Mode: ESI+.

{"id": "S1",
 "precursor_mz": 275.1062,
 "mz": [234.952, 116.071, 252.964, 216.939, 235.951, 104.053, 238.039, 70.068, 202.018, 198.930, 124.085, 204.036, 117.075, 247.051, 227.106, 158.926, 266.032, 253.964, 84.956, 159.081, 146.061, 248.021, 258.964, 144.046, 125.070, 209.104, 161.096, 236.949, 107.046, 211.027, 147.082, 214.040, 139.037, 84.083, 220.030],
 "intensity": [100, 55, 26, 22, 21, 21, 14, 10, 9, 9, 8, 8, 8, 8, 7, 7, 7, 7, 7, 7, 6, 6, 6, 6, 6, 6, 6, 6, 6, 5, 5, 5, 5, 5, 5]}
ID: Likely formula C11H18N2O4S ([M+H]+, ion C11H19N2O4S+). Much of the strong signal is not assigned to this ion. Retention time: 159 s.

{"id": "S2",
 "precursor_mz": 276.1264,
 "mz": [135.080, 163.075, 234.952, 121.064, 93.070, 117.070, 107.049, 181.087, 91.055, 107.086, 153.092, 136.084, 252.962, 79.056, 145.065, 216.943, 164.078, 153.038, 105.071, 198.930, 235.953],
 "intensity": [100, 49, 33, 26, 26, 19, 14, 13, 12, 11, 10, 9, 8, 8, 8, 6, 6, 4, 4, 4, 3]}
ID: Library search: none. No confident formula. By mass alone: 153.092 C9H13O2+, 117.070 C9H9+, 107.086 C8H11+, 93.070 C7H9+, 91.055 C7H7+. Retention time: 166 s.

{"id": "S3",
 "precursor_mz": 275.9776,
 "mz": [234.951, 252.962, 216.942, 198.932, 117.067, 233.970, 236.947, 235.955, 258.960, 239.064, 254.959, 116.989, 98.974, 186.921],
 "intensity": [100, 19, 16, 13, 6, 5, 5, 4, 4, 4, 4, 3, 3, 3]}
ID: Reads as inorganic or metal-containing ion. Retention time: 142 s.

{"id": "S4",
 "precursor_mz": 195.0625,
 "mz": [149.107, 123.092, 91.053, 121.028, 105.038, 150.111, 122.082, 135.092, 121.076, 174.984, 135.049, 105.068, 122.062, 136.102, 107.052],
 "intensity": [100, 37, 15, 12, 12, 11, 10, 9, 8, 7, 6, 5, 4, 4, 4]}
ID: Ion formula C8H12NaO4+; adduct and structure open. This scan alone may not settle the call. Much of the strong signal is not assigned to this ion. Retention time: 164 s.

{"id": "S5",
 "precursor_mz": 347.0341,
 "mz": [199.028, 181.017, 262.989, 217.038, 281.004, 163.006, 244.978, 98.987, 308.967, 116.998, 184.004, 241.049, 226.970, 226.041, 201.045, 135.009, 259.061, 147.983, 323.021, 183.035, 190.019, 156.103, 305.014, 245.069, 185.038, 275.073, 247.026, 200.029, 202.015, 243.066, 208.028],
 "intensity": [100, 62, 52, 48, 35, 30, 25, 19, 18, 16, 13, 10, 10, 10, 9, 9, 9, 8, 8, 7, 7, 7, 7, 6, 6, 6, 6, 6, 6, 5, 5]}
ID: Reads as metal adduct ion. Retention time: 139 s.

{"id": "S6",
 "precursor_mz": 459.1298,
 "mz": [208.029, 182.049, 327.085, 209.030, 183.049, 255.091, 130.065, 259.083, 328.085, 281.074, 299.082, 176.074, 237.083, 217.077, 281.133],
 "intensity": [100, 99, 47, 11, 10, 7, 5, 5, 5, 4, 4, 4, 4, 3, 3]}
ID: [M+H]+ of C16H22N6O8S, probably CSc1nc(NC(=O)NC(C(=O)O)C(C)O)c2ncn(C3OC(CO)C(O)C3O)c2n1. Retention time: 168 s.
Fragment ions: m/z 130.065 C9H8N+ | m/z 183.049 C5H11O7+ | m/z 281.074 C7H13N4O8+ (C9H10N2S lost)
Structure candidates for C16H22N6O8S [M+H]+, most likely first: CSc1nc(NC(=O)NC(C(=O)O)C(C)O)c2ncn(C3OC(CO)C(O)C3O)c2n1: 72% | something else: 28%

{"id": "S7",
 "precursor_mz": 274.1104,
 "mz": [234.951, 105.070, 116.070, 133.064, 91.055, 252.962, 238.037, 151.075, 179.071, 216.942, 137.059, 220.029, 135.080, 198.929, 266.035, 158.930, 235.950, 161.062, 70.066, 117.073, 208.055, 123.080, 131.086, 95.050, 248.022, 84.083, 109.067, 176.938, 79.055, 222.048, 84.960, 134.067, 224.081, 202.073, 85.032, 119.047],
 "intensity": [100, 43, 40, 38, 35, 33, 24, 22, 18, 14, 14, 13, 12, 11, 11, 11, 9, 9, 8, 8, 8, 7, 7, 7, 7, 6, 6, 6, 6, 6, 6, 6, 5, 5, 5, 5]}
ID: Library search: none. No confident formula. By mass alone: 131.086 C10H11+, 116.070 C5H10NO2+, 105.070 C8H9+, 95.050 C6H7O+, 91.055 C7H7+, 79.055 C6H7+, 70.066 C4H8N+. Often a marker: 91.055 (benzyl or tropylium); isomers are possible. Retention time: 154 s.

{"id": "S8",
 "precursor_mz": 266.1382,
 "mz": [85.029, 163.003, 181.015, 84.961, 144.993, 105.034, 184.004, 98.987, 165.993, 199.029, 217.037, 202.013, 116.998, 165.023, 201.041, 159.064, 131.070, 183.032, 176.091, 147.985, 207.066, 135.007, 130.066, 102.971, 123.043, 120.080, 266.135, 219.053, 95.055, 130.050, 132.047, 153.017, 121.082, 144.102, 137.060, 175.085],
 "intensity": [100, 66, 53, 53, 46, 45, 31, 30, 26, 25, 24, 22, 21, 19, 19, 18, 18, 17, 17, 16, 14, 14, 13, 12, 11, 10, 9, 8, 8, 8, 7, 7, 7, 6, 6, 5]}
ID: Ion formula probably C14H20NO4+. Much of the strong signal is not assigned to this ion. Retention time: 138 s.

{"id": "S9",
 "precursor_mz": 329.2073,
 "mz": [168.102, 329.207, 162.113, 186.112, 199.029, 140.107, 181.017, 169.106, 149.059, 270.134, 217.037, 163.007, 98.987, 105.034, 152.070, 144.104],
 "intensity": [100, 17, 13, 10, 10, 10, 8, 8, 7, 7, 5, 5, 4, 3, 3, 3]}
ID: Likely formula C16H28N2O5 ([M+H]+, ion C16H29N2O5+). Retention time: 137 s.
Fragment ions: m/z 140.107 C8H14NO+ (C8H15NO4 lost) | m/z 149.059 C9H9O2+ (C7H20N2O3 lost) | m/z 162.113 C7H16NO3+ (C9H13NO2 lost) | m/z 168.102 C9H14NO2+ (C7H15NO3 lost) | m/z 186.112 C9H16NO3+ (C7H13NO2 lost) | m/z 270.134 C13H20NO5+ (C3H9N lost) | m/z 329.207 precursor
Structure candidates for C16H28N2O5 [M+H]+, most likely first: C[N+](C)(C)CC(CC(=O)[O-])OC(=O)CCC(=O)N1CCCCC1 (in silico): 17% | something else: 83%

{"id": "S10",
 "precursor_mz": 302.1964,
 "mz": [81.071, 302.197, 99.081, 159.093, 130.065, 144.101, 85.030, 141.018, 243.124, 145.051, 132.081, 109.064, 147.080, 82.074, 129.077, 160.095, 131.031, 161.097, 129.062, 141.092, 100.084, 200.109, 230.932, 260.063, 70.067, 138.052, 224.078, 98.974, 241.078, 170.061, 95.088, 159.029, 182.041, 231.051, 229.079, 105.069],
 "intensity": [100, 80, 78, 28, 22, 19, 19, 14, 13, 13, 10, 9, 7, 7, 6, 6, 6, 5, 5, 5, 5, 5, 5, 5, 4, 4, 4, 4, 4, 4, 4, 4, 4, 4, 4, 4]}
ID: Ion formula probably C15H28NO5+. Retention time: 165 s.
Fragment ions: m/z 81.071 C6H9+ | m/z 99.081 C6H11O+ | m/z 109.064 C7H9O+ (C8H19NO4 lost) | m/z 130.065 C9H8N+ (C6H20O5 lost) | m/z 132.081 C9H10N+ (C6H18O5 lost) | m/z 141.018 C6H5O4+ (C9H23NO lost) | m/z 141.092 C8H13O2+ (C7H15NO3 lost) | m/z 144.101 C7H14NO2+ (C8H14O3 lost) | m/z 147.080 C10H11O+ (C5H17NO4 lost) | m/z 243.124 C12H19O5+ (C3H9N lost) | m/z 302.197 precursor

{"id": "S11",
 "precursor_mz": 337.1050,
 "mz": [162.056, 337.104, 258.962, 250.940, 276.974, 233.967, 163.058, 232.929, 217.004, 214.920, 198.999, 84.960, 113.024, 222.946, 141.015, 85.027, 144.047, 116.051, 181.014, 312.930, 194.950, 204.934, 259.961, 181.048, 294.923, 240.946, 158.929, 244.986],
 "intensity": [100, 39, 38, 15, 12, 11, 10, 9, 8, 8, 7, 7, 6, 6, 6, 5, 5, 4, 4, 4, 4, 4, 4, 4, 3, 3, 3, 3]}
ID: Ion formula probably C18H18NaO5+. Another ion of the same compound would help confirm this. Much of the strong signal is not assigned to this ion. Retention time: 133 s.

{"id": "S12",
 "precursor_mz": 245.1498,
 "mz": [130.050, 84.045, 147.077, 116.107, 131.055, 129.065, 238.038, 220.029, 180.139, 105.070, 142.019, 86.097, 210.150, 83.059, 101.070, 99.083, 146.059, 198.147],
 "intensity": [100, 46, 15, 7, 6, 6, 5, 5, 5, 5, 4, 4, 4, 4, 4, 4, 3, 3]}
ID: [M+H]+ of C11H20N2O4, probably hexanoylglutamine, CCCCCC(=O)NC(CCC(N)=O)C(=O)O. Class: Carboxylic acids and derivatives. Retention time: 155 s.
Fragment ions: m/z 84.045 C4H6NO+ (C7H15NO3 lost) | m/z 86.097 C5H12N+ (C6H9NO4 lost) | m/z 105.070 C8H9+ (C3H12N2O4 lost) | m/z 116.107 C6H14NO+ (piece *NC(=O)CCCCC) | m/z 129.065 C5H9N2O2+ (C6H12O2 lost) | m/z 130.050 C5H8NO3+ (piece *C(CCC(N)=O)C(=O)O) | m/z 147.077 C5H11N2O3+ (piece *NC(CCC(N)=O)C(=O)O)
Structure candidates for C11H20N2O4 [M+H]+, most likely first: hexanoylglutamine, CCCCCC(=O)NC(CCC(N)=O)C(=O)O: 75% | something else: 25%

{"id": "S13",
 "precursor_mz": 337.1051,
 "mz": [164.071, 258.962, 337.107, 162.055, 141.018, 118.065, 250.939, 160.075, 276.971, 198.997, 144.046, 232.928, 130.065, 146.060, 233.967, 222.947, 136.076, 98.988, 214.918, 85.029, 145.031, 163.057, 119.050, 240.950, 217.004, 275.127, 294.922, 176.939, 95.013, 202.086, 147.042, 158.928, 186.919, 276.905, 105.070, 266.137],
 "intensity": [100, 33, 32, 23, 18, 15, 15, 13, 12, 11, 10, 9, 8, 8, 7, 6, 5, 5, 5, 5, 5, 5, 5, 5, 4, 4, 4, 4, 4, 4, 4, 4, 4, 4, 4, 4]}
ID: Ion formula probably C18H18NaO5+. Another ion of the same compound would help confirm this. Much of the strong signal is not assigned to this ion. Retention time: 163 s.

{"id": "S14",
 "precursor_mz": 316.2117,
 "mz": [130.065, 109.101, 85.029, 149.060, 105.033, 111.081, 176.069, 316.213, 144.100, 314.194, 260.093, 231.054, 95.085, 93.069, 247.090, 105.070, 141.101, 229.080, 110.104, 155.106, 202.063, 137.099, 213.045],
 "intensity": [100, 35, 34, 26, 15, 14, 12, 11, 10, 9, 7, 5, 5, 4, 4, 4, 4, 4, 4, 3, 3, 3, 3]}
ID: A weak lead: CAR 9:1;O, C16H29NO5, [M+H]+. Retention time: 175 s.
Fragment ions: m/z 85.029 C4H5O2+ | m/z 93.069 C7H9+ | m/z 95.085 C7H11+ | m/z 105.033 C7H5O+ | m/z 109.101 C8H13+ | m/z 111.081 C7H11O+ | m/z 130.065 C9H8N+ (C7H22O5 lost) | m/z 149.060 C9H9O2+ (C7H21NO3 lost) | m/z 316.213 precursor

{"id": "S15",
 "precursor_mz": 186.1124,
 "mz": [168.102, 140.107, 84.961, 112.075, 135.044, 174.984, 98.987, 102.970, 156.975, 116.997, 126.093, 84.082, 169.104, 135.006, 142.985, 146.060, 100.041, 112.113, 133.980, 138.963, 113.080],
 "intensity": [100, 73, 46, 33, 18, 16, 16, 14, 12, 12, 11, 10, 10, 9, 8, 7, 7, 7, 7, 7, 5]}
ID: Ion formula probably C9H16NO3+. This spectrum alone may not be enough to confirm it. Retention time: 153 s.
Fragment ions: m/z 112.075 C6H10NO+ (C3H6O2 lost) | m/z 112.113 C7H14N+ (C2H2O3 lost) | m/z 140.107 C8H14NO+ (CH2O2 lost) | m/z 168.102 C9H14NO2+ (H2O lost)
Structure candidates for C9H15NO3 [M+H]+, most likely first: 4-oxo-4-piperidin-1-ylbutanoic acid, O=C(O)CCC(=O)N1CCCCC1: 25% | something else: 75%

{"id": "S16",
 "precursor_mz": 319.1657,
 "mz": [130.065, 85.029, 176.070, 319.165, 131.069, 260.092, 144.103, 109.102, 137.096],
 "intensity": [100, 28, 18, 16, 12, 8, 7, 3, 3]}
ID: [M+H]+ of C17H22N2O4; best candidate, uncertain: C[N+](C)(C)CC(CC(=O)[O-])OC(=O)Cc1c[nH]c2ccccc12. Class: Indoles and derivatives. Retention time: 173 s.
Fragment ions: m/z 85.029 C4H5O2+ | m/z 130.065 C9H8N+ (C8H15NO4 lost) | m/z 144.103 C7H14NO2+ (C10H9NO2 lost) | m/z 176.070 C10H10NO2+ (C7H13NO2 lost) | m/z 260.092 C14H14NO4+ (C3H9N lost) | m/z 319.165 precursor
Structure candidates for C17H22N2O4 [M+H]+, most likely first: C[N+](C)(C)CC(CC(=O)[O-])OC(=O)Cc1c[nH]c2ccccc12: 64% | something else: 36%

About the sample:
Source: Homo sapiens
Acquired on: impact
Sample: material: Urine; method: C18 RP-UHPLC, positive mode, Bruker Maxis Impact; clinical group: type 1 diabetes
Data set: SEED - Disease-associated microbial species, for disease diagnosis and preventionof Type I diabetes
